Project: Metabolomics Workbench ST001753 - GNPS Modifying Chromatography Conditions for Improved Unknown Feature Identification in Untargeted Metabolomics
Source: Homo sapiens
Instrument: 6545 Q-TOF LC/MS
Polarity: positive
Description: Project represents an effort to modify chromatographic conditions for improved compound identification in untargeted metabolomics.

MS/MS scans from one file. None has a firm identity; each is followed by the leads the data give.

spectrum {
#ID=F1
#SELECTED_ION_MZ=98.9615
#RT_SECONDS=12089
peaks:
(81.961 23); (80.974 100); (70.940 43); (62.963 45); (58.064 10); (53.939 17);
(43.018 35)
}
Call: Reads as inorganic or metal-containing ion.

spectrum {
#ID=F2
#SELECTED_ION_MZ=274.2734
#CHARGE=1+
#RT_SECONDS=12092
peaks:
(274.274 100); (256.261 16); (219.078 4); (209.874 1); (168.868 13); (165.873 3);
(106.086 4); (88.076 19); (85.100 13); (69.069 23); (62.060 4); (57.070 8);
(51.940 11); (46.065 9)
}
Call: Mass differences fit H2O to 256.261. Assigned ions: 256.261 C16H34NO+, 85.100 C6H13+, 69.069 C5H9+, 46.065 C2H8N+. Composition C16H36NO2+; not identified further.
Ranked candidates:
  Palmitic acid, CCCCCCCCCCCCCCCC(=O)O as [M+NH4]+, p=30%
  Lauryldiethanolamine, CCCCCCCCCCCCN(CCO)CCO as [M+H]+, p=10%
  other, p=60%

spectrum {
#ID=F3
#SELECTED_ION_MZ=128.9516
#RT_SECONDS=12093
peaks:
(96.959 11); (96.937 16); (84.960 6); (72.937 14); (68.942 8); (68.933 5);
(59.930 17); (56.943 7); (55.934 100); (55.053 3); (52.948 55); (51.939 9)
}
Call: Reads as inorganic or metal-containing ion.

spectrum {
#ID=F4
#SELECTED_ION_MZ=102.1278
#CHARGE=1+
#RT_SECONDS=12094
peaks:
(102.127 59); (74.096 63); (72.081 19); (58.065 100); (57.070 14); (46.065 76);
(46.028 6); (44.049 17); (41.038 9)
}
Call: Mass differences fit C2H4 to 74.096, C2H7N to 57.070, C4H8 to 46.065. Likely Triethylamine, CCN(CC)CC (C6H15N, [M+H]+). Likely class: Organonitrogen compounds.
Ranked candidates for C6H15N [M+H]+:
  Triethylamine, CCN(CC)CC, p=80%
  other, p=20%

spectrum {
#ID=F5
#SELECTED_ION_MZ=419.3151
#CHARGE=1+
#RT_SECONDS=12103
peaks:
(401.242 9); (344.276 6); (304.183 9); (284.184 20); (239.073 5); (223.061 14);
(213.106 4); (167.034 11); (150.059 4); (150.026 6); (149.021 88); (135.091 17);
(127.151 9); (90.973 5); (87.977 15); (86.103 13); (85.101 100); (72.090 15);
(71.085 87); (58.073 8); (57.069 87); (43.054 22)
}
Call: Ion formula probably C26H43O4+. The call may need more than this one scan.

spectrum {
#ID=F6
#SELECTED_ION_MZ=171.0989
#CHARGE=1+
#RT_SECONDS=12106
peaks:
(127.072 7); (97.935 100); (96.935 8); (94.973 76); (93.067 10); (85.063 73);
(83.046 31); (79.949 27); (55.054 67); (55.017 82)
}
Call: Not annotated.

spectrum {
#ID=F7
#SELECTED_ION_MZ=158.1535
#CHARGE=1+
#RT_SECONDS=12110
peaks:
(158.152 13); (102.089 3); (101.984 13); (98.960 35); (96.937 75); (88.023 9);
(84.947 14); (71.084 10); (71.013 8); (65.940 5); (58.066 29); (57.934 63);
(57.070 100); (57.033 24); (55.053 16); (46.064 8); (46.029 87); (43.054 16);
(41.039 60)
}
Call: Ion formula probably C9H20NO+. The call may need more than this one scan.
Ranked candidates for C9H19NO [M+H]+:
  N,N-dibutylformamide, CCCCN(C=O)CCCC, p=12%
  N,N-bis(2-methylpropyl)formamide, CC(C)CN(C=O)CC(C)C, p=4%
  other, p=84%

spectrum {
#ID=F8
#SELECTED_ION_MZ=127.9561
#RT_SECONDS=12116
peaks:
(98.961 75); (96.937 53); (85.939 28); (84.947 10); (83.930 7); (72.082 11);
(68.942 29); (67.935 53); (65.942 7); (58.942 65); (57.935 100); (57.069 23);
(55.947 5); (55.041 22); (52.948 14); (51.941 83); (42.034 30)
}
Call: Reads as inorganic or metal-containing ion.

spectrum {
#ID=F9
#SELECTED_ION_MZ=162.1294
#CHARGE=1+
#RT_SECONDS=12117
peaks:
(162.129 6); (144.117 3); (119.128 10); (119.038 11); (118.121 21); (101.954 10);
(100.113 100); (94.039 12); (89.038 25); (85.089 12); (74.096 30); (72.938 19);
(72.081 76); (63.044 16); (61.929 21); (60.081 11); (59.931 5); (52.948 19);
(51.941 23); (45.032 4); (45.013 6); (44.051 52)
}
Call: Small ions: 89.038 C7H5+, 74.096 C4H12N+, 72.081 C4H10N+.

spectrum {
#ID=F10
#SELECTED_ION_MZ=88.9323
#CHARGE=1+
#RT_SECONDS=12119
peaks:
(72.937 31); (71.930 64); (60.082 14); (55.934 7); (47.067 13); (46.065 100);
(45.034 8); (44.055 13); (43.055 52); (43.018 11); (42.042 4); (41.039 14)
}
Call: Likely iron adduct ion: FeHO2+.

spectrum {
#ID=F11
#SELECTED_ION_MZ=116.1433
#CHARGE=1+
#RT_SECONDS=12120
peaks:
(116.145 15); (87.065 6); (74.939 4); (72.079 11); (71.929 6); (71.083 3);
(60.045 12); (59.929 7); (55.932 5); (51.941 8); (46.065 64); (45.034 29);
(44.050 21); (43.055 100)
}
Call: Assigned ions: 46.065 C2H8N+, 43.055 C3H7+. Ion C7H18N+, likely [M+H]+ of C7H17N; structure open. Likely class: Organonitrogen compounds.
Ranked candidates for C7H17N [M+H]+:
  N,N-dimethylpentan-1-amine, CCCCCN(C)C, p=10%
  other, p=90%

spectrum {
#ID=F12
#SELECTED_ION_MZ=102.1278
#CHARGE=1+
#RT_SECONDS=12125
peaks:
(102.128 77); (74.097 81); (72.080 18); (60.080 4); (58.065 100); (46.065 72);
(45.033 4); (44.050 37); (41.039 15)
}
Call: Mass differences fit C2H4 to 74.097, C4H8 to 46.065. Likely Triethylamine, CCN(CC)CC (C6H15N, [M+H]+). Likely class: Organonitrogen compounds.
Ranked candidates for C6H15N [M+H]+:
  Triethylamine, CCN(CC)CC, p=80%
  other, p=20%

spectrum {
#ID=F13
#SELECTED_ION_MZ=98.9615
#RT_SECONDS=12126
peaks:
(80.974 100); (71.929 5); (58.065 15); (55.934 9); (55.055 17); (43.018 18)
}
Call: Unassigned.

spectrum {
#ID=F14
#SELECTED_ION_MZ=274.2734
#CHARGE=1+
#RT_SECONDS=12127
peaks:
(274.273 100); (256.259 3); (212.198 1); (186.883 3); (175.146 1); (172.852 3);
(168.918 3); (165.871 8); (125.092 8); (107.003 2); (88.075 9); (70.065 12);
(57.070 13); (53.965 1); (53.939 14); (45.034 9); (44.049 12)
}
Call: Assigned ions: 70.065 C4H8N+, 57.070 C4H9+, 45.034 C2H5O+, 44.049 C2H6N+. Composition C16H36NO2+; not identified further.

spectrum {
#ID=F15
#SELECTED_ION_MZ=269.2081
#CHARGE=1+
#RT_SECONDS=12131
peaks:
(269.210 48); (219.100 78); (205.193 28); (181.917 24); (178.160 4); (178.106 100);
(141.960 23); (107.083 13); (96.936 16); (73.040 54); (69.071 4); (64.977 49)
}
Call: Mass differences fit CH2O2 + H2O to 205.193.

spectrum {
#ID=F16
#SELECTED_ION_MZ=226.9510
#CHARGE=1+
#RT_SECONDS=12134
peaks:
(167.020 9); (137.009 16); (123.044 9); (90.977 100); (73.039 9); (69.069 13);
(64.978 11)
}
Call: No annotation.

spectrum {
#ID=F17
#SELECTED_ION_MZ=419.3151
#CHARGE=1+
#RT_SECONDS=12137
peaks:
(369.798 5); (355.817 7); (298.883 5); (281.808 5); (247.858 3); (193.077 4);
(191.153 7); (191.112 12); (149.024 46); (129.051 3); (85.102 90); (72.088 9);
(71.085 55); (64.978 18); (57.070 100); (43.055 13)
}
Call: [M+H]+ of C26H42O4; a weak lead is Diisononyl phthalate, CC(C)CCCCCCOC(=O)c1ccccc1C(=O)OCCCCCCC(C)C or something close to it. Likely class: Benzene and substituted derivatives. A better scan would help confirm this.
Ranked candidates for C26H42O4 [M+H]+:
  Diisononyl phthalate, CC(C)CCCCCCOC(=O)c1ccccc1C(=O)OCCCCCCC(C)C, p=66%
  Bis(3,5,5-trimethylhexyl) phthalate, CC(CCOC(=O)c1ccccc1C(=O)OCCC(C)CC(C)(C)C)CC(C)(C)C, p=7%
  other, p=27%

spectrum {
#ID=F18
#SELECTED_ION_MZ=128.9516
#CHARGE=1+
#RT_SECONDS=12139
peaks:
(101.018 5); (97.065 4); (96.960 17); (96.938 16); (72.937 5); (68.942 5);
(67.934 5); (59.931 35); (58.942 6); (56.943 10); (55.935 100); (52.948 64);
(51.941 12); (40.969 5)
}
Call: Reads as inorganic or metal-containing ion.

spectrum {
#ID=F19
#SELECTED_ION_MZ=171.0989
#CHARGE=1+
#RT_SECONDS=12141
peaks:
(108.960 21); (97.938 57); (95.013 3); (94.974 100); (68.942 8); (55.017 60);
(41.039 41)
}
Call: Small ions: 55.017 C3H3O+.

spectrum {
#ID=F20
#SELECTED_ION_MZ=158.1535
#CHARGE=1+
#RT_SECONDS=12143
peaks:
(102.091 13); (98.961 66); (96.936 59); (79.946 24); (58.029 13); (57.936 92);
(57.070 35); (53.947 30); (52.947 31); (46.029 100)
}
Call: Mass differences fit C4H8 to 102.091. Ion formula probably C9H20NO+. The call may need more than this one scan. Much of the strong signal is not assigned to this ion.

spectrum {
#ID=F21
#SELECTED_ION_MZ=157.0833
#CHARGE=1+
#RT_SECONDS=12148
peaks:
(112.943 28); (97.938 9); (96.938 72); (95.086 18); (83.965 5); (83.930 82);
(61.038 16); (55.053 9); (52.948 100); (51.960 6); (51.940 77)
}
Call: Reads as inorganic or metal-containing ion.

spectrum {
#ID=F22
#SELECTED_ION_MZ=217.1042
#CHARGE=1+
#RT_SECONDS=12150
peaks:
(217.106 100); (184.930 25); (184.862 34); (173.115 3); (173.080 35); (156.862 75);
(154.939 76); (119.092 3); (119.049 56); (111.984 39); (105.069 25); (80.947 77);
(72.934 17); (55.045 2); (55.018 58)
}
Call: Small ions: 105.069 C8H9+.
